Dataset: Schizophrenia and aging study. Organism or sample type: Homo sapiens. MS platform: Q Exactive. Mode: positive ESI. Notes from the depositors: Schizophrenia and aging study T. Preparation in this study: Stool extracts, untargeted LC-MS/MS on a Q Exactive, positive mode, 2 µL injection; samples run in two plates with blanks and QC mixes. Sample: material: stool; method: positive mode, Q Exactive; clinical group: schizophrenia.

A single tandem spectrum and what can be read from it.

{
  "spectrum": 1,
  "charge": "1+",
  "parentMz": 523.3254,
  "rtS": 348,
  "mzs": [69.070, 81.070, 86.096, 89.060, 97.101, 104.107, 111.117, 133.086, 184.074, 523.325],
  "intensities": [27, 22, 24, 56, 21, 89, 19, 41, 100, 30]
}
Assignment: Small ions: 133.086 C6H13O3+, 111.117 C8H15+, 104.107 C5H14NO+, 97.101 C7H13+, 89.060 C4H9O2+, 86.096 C5H12N+, 81.070 C6H9+, 69.070 C5H9+. Often a marker: 133.086 (polyethylene glycol unit), 104.107 (choline), 89.060 (polyethylene glycol unit); isomers are possible. No formula scored well. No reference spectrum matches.
